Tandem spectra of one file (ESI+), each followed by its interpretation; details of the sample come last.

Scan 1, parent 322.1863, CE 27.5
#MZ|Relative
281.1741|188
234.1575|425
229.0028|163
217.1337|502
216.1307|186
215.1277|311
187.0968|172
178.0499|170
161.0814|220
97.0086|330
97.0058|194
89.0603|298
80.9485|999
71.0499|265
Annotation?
Low-mass fragments fit 161.0814 C7H13O4+, 89.0603 C4H9O2+, 71.0499 C4H7O+. Possible markers: 89.0603 (polyethylene glycol unit). The spectrum may be mixed. Eluted at 88 s.

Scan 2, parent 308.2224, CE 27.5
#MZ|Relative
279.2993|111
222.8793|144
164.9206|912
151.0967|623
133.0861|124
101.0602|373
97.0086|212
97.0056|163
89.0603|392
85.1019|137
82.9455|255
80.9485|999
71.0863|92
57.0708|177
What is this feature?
Low-mass fragments fit 133.0861 C6H13O3+, 101.0602 C5H9O2+, 89.0603 C4H9O2+, 85.1019 C6H13+, 71.0863 C5H11+. Possible markers: 89.0603 (polyethylene glycol unit). The spectrum may be mixed. Eluted at 88 s.

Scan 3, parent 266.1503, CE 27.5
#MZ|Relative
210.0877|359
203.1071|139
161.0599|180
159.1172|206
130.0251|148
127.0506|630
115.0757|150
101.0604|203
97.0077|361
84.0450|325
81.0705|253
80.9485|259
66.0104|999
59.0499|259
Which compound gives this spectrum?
Precursor loses C4H8 to 210.0877. Low-mass fragments fit 159.1172 C12H15+, 127.0506 C5H7N2O2+, 115.0757 C6H11O2+, 101.0604 C5H9O2+, 84.0450 C4H6NO+, 81.0705 C6H9+, 59.0499 C3H7O+. Possible markers: 84.0450 (glutamate or glutamine fragment). The spectrum may be mixed. Eluted at 88 s.

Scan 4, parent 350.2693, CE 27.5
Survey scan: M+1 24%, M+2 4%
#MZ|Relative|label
252.1848|29|
237.1013|27|
164.9207|251|
151.0969|181|
133.0867|28|
97.0077|103|
89.0604|146|
85.1018|39|
82.9455|46|
80.9486|103|
74.0972|999|C4H12N+
73.9446|28|
71.0863|29|
65.9656|337|
Identity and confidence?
Tentative composition C21H36NO3+. Confidence 0.72. Eluted at 90 s.

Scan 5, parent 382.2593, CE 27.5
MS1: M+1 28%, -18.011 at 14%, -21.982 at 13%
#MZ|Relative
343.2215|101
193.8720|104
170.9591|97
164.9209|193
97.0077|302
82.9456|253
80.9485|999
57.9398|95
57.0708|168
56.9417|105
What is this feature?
Tentative composition C21H36NO5+. A better scan would help confirm this. Much of the strong signal is not assigned to this ion. Eluted at 90 s.

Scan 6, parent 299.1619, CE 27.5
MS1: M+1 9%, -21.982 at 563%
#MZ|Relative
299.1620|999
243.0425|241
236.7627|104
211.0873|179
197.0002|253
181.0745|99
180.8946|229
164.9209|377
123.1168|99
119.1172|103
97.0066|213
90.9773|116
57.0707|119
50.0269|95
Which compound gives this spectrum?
Composition C17H24NaO3+; not identified further. This ion alone may not settle the call. Much of the strong signal is not assigned to this ion. Eluted at 91 s.

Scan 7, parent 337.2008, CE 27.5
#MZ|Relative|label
337.1996|56|precursor
291.1598|229|C17H23O4+ loss of C2H6O
263.1645|122|C16H23O3+ loss of C3H6O2
253.1441|230|C14H21O4+ loss of C5H8O
249.1490|101|C15H21O3+ loss of C4H8O2
235.0968|91|C13H15O4+ loss of C6H14O
231.1381|256|C15H19O2+ loss of C4H10O3
207.1020|354|C12H15O3+ loss of C7H14O2
197.0811|110|C10H13O4+ loss of C9H16O
189.1280|50|C13H17O+ loss of C6H12O4
129.0551|45|C6H9O3+
97.0071|95|
80.9486|327|
57.0707|999|C4H9+
Identity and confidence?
Tentative composition C19H29O5+. Confidence 0.64. The spectrum may be mixed. Eluted at 92 s.

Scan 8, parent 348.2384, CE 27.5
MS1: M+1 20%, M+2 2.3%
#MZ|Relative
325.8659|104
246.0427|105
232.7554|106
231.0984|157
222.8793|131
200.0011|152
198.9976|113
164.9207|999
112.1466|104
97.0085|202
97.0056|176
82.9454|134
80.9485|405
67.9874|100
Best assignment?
Tentative composition C17H34NO6+. The call may need more than this one scan. Much of the strong signal is not assigned to this ion. Eluted at 92 s.

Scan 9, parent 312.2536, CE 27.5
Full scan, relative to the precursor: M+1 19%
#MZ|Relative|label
267.1960|84|C16H27O3+ loss of C2H7N
211.1331|999|C12H19O3+ loss of C6H15N
183.1018|34|
172.2063|23|
165.0912|60|C10H13O2+ loss of C8H21NO
164.9208|16|
159.0419|19|
98.9847|31|
97.0064|32|
80.9485|78|
73.0291|17|
66.0589|63|
66.0570|37|
57.0707|21|
Which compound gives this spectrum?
C18H34NO3+; most likely C18H30O3 as [M+NH4]+. No structure assigned. Confidence 0.72. Eluted at 93 s.

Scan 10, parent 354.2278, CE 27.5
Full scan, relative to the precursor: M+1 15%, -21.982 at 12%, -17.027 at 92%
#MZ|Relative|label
291.1593|461|C17H23O4+ loss of C2H9NO
253.1436|529|C14H21O4+ loss of C5H11NO
249.1492|229|C15H21O3+ loss of C4H11NO2
231.1382|172|
207.1025|279|C12H15O3+ loss of C7H17NO2
180.8949|148|
164.9208|142|
103.0759|914|C5H11O2+
97.0064|183|
88.1127|170|
87.0448|170|C4H7O2+
80.9486|268|
59.0499|231|C3H7O+
57.0708|999|C4H9+
Identity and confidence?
Tentative composition C19H32NO5+. Confidence 0.82. Eluted at 93 s.

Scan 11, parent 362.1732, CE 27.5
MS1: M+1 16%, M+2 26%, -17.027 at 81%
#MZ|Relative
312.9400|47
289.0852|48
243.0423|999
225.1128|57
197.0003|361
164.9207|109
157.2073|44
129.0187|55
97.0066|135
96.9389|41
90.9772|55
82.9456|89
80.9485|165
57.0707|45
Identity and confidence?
Tentative composition C18H29KNO4+. This ion alone may not settle the call. Much of the strong signal is not assigned to this ion. Eluted at 93 s.

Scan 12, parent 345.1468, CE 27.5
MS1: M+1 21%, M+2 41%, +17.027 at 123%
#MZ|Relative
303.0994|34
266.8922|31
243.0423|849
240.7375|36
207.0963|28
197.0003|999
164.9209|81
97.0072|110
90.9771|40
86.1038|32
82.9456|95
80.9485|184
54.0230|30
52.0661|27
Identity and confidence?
Composition C18H26KO4+; not identified further. This ion alone may not settle the call. Much of the strong signal is not assigned to this ion. Eluted at 94 s.

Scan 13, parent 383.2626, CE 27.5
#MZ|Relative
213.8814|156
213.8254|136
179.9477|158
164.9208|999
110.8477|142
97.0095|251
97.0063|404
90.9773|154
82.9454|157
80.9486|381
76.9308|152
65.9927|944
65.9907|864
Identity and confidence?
Tentative composition C21H36NO5+. What was isolated is the M+1 isotope of that ion. Eluted at 94 s.

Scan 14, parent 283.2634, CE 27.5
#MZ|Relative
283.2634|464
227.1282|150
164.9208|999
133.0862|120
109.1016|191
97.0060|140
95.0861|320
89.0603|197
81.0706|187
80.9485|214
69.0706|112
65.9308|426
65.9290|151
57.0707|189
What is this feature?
C18H35O2+; most likely C18H34O2 as [M+H]+. No structure assigned. Much of the strong signal is not assigned to this ion. The spectrum may be mixed. Eluted at 96 s.

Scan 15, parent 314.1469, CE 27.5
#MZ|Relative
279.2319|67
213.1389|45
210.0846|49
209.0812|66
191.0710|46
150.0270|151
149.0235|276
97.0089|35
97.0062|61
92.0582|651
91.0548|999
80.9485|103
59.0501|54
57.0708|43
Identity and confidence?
Likely Benzyl butyl phthalate, CCCCOC(=O)c1ccccc1C(=O)OCc1ccccc1 or a close isomer (C19H20O4, [M+H]+). Class: Benzene and substituted derivatives. What was isolated is the M+1 isotope of that ion. Confidence 0.77. The spectrum may be mixed. Eluted at 96 s.

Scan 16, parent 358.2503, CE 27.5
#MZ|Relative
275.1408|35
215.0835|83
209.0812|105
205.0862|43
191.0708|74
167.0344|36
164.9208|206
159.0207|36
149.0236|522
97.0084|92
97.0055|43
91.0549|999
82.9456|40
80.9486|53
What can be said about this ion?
Ranked ion formulas (unconfirmed): C19H37NO3P+ 0.11. Low-mass fragments fit 91.0549 C7H7+. Possible markers: 91.0549 (benzyl or tropylium). The spectrum may be mixed. Eluted at 96 s.

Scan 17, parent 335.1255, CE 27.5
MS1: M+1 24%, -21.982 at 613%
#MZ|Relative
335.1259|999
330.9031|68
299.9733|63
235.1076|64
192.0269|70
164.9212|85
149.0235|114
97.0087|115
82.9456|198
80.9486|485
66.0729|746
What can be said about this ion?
Tentative composition C19H20NaO4+. This ion alone may not settle the call. Much of the strong signal is not assigned to this ion. Eluted at 97 s.

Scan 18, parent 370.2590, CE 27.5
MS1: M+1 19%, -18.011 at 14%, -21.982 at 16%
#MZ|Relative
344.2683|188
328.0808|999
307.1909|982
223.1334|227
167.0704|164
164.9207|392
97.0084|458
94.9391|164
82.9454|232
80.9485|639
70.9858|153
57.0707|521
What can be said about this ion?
Tentative composition C20H36NO5+. Much of the strong signal is not assigned to this ion. Eluted at 97 s.

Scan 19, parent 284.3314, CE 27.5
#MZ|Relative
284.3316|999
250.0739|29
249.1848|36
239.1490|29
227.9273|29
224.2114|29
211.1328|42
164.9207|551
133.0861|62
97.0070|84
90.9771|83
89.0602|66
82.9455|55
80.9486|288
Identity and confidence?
Unknown. The spectrum may be mixed. Eluted at 98 s.

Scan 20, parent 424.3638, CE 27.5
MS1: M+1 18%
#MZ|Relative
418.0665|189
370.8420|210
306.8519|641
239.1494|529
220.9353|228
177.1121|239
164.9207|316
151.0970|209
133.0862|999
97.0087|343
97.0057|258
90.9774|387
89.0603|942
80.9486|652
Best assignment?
Likely Laureth-5, CCCCCCCCCCCCOCCOCCOCCOCCOCCO or a close isomer (C22H46O6, [M+NH4]+). Much of the strong signal is not assigned to this ion. Eluted at 99 s.

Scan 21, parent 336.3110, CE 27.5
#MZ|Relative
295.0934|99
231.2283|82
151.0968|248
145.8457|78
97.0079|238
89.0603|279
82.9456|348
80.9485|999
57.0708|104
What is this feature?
Composition C18H42NO4+; not identified further. Much of the strong signal is not assigned to this ion. The spectrum may be mixed. Eluted at 100 s.

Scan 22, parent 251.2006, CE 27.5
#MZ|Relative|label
251.2005|117|precursor
233.1903|69|C16H25O+ loss of H2O
159.0419|57|
153.0701|55|
137.0963|114|C9H13O+ loss of C7H14O
117.0914|245|C6H13O2+ loss of C10H14
101.0966|278|C6H13O+ loss of C10H14O
98.9847|192|
97.0079|53|
89.0603|55|
83.0861|61|C6H11+ loss of C10H16O2
80.9485|94|
59.0500|999|C3H7O+ loss of C13H20O
57.0343|72|C3H5O+ loss of C13H22O
Identity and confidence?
C16H27O2+; most likely C16H26O2 as [M+H]+. No structure assigned. Confidence 0.74. The spectrum may be mixed. Eluted at 100 s.
Chance of each structure for C16H26O2 [M+H]+: Sclareolide, CC1(C)CCCC2(C)C1CCC1(C)OC(=O)CC12 0.06; CC1(C)OC2(O)C3CCCCC3C3CCC1C32C 0.04; none of these 0.90

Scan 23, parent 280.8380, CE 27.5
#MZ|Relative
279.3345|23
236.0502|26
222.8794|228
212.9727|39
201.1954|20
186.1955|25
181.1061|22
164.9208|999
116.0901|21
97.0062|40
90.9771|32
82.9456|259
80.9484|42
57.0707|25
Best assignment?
Reads as inorganic or metal-containing ion. Confidence 0.80. The spectrum may be mixed. Eluted at 102 s.

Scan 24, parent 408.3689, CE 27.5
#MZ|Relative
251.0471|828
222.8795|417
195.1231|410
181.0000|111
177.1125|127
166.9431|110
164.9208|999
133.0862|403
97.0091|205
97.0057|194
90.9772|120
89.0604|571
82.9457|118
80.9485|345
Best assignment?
Tentative composition C22H50NO5+. The call may need more than this one scan. Much of the strong signal is not assigned to this ion. The spectrum may be mixed. Eluted at 103 s.

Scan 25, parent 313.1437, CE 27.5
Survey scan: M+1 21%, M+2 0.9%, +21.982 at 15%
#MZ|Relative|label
275.1415|15|
219.0786|10|
215.0837|32|
212.1366|10|
209.0811|58|C11H13O4+ loss of C8H8
191.0708|38|
159.0209|30|
149.0236|312|C8H5O3+ loss of C11H16O
97.0069|21|
91.0549|999|C7H7+
82.9456|12|
80.9485|57|
59.0500|35|
57.0707|15|
What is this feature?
Likely Benzyl butyl phthalate, CCCCOC(=O)c1ccccc1C(=O)OCc1ccccc1 or a close isomer (C19H20O4, [M+H]+). Class: Benzene and substituted derivatives. Confidence 0.83. Eluted at 103 s.
Chance of each structure for C19H20O4 [M+H]+: Benzyl butyl phthalate, CCCCOC(=O)c1ccccc1C(=O)OCc1ccccc1 0.83; none of these 0.17

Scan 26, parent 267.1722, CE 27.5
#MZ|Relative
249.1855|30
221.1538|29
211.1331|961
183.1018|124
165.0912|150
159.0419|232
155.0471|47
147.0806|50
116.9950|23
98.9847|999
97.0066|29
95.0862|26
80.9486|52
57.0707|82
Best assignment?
Tentative composition C12H28O4P+. The call may need more than this one scan. Much of the strong signal is not assigned to this ion. The spectrum may be mixed. Eluted at 104 s.

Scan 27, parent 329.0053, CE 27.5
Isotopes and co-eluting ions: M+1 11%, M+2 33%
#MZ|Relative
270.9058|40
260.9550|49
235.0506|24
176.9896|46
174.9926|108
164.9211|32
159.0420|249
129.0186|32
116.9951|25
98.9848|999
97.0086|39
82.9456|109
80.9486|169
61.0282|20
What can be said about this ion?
Tentative composition C9H19Cl3O4P+. What was isolated is the M+2 isotope of that ion. Eluted at 104 s.

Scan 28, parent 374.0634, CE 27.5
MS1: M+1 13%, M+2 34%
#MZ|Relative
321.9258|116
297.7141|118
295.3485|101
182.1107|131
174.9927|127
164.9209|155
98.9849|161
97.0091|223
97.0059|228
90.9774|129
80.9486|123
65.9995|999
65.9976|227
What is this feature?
Reads as inorganic or metal-containing ion. A better scan would help confirm this. Confidence 0.78. Eluted at 105 s.

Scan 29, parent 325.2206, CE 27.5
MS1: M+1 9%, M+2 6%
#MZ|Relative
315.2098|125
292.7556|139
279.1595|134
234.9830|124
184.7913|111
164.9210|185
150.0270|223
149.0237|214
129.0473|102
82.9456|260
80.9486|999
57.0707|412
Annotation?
Composition C18H30NO4+; not identified further. What was isolated is the M+1 isotope of that ion. Eluted at 105 s.

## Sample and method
Organism or sample type: Homo sapiens
Instrument: Thermo Q Exactive Orbitrap
Preparation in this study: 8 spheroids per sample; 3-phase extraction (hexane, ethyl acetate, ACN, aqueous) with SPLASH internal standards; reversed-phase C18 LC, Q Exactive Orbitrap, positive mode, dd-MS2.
This injection: method: hexane phase; reversed phase C18; positive mode; treatment: adipogenic differentiation cocktail; strain: TERT-hWA; extract: hexane phase; time: day 19; material: Adipocyte spheroids
Data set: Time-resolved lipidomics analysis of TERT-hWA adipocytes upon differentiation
